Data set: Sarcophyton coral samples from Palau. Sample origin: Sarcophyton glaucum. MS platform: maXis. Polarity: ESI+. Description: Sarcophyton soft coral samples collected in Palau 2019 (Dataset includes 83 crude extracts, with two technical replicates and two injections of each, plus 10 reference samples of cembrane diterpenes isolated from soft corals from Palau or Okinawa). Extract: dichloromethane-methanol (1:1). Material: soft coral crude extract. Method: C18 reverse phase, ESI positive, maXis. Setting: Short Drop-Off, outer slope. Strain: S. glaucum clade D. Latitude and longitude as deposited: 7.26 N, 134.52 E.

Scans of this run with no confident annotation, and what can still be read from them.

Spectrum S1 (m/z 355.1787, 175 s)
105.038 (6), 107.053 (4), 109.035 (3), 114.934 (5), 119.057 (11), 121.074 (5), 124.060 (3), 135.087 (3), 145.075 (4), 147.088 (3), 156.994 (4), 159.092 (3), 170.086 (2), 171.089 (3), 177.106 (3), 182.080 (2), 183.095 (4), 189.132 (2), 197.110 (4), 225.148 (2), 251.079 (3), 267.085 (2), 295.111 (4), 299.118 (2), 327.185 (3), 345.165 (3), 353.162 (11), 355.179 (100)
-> Formula: undetermined. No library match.

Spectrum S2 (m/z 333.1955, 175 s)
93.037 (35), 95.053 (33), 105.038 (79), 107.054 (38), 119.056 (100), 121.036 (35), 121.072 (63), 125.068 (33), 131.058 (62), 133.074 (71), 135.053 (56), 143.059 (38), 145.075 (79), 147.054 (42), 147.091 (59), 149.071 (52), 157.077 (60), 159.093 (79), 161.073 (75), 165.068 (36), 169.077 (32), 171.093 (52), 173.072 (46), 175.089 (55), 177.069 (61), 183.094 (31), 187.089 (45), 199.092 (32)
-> Formula: undetermined. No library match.

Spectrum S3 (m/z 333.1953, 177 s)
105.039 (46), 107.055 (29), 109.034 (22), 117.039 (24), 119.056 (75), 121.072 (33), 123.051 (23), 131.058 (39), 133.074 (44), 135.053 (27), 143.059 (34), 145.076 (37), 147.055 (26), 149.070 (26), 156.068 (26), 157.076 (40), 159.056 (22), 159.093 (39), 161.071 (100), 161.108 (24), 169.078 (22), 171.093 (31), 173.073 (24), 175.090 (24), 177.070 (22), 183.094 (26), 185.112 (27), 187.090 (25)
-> Low-mass fragments fit 161.108 C10H13N2+, 145.076 C9H9N2+. Formula: undetermined. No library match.

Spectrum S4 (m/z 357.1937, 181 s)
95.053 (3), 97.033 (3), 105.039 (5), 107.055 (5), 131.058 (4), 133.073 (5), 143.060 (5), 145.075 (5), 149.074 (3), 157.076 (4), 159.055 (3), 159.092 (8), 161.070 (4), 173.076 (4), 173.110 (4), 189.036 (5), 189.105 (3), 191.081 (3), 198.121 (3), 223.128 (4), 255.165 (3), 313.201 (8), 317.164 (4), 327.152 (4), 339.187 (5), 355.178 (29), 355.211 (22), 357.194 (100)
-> Low-mass fragments fit 143.060 C9H7N2+. Formula: undetermined. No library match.

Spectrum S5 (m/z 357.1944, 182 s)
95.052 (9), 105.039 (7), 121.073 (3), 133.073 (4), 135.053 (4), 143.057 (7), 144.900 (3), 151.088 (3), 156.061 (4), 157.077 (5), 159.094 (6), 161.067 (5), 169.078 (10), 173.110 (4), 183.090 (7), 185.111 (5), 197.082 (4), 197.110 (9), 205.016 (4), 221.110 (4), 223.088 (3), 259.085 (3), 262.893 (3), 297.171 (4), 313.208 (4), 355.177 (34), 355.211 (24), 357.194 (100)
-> Formula: undetermined. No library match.

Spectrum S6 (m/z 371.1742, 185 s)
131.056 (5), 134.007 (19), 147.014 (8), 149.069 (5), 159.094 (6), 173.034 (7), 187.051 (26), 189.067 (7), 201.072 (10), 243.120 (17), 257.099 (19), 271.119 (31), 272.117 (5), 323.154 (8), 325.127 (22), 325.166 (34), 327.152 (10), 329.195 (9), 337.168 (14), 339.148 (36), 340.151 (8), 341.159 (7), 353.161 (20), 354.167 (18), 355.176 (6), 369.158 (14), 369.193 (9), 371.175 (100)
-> Precursor loses CH4O to 339.148. Formula: undetermined. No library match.

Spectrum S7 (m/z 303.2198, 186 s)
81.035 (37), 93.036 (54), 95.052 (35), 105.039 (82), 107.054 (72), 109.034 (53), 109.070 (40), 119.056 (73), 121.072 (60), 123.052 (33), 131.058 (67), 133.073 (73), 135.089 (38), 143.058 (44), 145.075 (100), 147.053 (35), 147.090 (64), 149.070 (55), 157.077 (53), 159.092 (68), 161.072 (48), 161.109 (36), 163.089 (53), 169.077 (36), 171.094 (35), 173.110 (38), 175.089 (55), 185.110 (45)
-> Formula: undetermined. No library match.

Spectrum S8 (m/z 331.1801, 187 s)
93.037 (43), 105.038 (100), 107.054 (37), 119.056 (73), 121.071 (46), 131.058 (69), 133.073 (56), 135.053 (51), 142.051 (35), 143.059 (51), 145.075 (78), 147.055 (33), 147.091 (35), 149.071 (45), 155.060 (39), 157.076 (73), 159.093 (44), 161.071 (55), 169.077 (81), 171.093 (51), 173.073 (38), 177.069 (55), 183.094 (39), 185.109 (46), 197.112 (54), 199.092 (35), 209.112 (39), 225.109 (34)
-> Formula: undetermined. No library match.

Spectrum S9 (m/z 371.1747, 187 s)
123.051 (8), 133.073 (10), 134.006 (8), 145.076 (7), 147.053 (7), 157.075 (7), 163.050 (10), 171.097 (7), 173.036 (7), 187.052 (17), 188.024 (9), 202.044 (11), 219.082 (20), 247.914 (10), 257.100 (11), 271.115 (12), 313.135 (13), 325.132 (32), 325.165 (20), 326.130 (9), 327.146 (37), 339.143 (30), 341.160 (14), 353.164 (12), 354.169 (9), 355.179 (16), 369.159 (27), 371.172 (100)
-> Precursor loses H2O to 353.164, C2H6O to 325.132. Low-mass fragments fit 145.076 C9H9N2+. Formula: undetermined. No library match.

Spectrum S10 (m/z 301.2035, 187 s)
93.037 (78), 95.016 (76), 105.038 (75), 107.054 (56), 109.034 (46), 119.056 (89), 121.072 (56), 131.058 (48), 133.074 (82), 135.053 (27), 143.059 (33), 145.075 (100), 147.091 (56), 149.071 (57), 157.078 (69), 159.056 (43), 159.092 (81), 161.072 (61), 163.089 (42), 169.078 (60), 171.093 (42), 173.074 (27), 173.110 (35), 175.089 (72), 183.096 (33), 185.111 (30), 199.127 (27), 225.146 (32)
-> Formula: undetermined. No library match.

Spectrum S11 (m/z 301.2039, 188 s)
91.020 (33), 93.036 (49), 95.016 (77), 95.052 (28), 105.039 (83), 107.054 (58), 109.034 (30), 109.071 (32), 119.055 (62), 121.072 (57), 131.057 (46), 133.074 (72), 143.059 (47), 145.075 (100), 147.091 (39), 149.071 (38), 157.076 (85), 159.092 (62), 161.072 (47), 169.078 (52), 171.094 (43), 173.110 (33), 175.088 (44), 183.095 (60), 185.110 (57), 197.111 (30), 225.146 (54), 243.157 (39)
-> Formula: undetermined. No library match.

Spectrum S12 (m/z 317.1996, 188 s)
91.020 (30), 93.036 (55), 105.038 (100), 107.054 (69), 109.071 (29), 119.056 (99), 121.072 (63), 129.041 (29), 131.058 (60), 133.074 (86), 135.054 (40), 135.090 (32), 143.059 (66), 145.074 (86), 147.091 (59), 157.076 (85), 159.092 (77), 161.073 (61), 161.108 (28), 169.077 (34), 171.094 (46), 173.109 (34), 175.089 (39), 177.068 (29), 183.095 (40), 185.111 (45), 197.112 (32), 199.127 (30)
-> Low-mass fragments fit 161.108 C10H13N2+. Formula: undetermined. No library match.

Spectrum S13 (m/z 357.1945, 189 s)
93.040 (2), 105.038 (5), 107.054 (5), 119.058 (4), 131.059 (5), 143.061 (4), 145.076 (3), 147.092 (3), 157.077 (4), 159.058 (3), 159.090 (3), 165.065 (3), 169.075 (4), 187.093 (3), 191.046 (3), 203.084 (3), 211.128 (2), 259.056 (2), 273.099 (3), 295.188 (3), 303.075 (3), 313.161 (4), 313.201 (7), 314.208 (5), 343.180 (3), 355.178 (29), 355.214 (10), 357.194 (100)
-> Low-mass fragments fit 145.076 C9H9N2+, 143.061 C9H7N2+. Formula: undetermined. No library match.

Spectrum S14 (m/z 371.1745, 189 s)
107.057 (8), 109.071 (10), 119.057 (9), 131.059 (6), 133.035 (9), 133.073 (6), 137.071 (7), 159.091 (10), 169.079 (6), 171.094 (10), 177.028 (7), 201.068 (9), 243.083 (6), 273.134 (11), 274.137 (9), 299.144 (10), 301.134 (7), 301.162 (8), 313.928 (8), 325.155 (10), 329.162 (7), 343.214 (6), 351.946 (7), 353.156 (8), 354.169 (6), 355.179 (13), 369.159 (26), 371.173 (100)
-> Precursor loses C2H2O to 329.162. Low-mass fragments fit 137.071 C7H9N2O+. Formula: undetermined. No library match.

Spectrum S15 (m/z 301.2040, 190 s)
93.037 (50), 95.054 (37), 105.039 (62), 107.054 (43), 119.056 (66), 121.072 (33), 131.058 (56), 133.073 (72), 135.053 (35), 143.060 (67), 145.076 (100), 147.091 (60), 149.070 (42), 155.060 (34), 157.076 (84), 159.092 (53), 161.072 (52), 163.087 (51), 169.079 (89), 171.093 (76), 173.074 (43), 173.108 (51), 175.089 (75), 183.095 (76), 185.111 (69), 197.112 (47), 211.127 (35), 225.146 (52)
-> Formula: undetermined. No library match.
